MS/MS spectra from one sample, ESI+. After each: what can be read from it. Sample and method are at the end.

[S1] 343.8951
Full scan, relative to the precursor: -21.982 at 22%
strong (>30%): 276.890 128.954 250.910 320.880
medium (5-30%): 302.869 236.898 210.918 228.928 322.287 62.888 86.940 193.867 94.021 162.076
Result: Likely inorganic or metal-containing ion. Estimated probability 0.80. Retention 23.7 min. CE 35.

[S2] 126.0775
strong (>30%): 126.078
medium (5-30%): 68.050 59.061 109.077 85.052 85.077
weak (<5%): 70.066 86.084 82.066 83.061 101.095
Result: Ion formula C4H8N5+; adduct and structure open. Retention 25.0 min. CE 35.

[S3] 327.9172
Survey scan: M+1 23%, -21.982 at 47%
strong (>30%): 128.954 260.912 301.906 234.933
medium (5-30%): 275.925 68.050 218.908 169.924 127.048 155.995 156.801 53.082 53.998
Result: Likely inorganic or metal-containing ion. Estimated probability 0.65. Retention 23.5 min. CE 35.

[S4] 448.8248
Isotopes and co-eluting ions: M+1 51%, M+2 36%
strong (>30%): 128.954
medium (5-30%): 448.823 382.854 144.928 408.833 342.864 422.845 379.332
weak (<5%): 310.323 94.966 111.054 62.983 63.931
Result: Likely inorganic or metal-containing ion. Estimated probability 0.65. Retention 23.8 min. CE 35.

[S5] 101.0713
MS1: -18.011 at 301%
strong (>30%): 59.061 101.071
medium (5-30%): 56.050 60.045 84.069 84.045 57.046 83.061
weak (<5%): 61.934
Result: Mass differences fit C2H2O to 59.061, CH3NO to 56.050. By mass alone: 84.045 C4H6NO+, 83.061 C4H7N2+. Formula: undetermined. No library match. Retention 24.2 min. CE 35.

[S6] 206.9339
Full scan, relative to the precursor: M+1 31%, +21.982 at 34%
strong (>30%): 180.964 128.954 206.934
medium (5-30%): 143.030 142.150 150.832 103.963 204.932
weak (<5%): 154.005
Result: Likely inorganic or metal-containing ion. Estimated probability 0.65. Retention 23.4 min. CE 35.

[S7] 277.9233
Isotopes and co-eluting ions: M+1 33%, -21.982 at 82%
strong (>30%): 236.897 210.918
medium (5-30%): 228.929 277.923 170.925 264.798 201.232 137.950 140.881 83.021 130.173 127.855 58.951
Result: Likely inorganic or metal-containing ion. Estimated probability 0.65. Retention 23.7 min. CE 35.

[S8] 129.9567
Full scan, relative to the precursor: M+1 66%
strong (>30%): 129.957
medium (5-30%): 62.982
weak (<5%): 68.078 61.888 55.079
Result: Likely inorganic or metal-containing ion. Estimated probability 0.65. Retention 25.0 min. CE 35.

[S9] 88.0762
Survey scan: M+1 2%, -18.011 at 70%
strong (>30%): 70.066 [C4H8N+] 88.076 [precursor]
medium (5-30%): 71.069 71.050 [C4H7O+]
weak (<5%): 53.039 58.066
Result: C4H10NO+; most likely C4H9NO as [M+H]+. No structure assigned. Estimated probability 0.84. Retention 23.7 min. CE 35.
Chance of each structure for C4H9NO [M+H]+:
- 0.08 3-aminobut-3-en-2-ol, C=C(N)C(C)O
- 0.03 2-(methylideneamino)propan-1-ol, C=NC(C)CO
- 0.89 something else

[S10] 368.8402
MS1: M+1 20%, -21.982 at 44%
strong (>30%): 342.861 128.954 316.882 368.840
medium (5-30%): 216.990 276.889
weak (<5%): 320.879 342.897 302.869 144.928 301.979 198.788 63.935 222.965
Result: Likely inorganic or metal-containing ion. Estimated probability 0.80. Retention 23.6 min. CE 35.

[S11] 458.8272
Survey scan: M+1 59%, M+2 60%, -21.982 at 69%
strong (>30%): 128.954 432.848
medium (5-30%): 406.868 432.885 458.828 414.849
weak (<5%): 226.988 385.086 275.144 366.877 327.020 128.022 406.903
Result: Likely inorganic or metal-containing ion. Estimated probability 0.80. Retention 23.9 min. CE 35.

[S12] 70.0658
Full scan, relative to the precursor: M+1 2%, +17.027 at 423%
strong (>30%): 70.066 [precursor]
medium (5-30%): 53.039 [C4H5+]
weak (<5%): 68.050 55.042 56.966
Result: Ion formula probably C4H8N+. Estimated probability 0.63. Retention 23.5 min. CE 35.

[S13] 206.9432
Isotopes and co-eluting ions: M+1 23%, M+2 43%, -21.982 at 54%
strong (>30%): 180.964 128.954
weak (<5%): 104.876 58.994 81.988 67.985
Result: Likely inorganic or metal-containing ion. Estimated probability 0.65. Retention 23.7 min. CE 35.

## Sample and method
Acquired on: Q Exactive
Study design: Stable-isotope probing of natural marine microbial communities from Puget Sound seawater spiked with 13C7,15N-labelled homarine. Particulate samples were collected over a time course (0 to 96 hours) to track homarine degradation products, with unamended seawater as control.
Material: marine particulate matter on filter
Latitude and longitude as deposited: 48.15 N, 123.01 W
Treatment: 13C7,15N-labelled homarine
Setting: Puget Sound seawater, 8 m depth, summer
Method: HILIC positive mode DDA
Time: 24 hours
Dose: 90 nM
Data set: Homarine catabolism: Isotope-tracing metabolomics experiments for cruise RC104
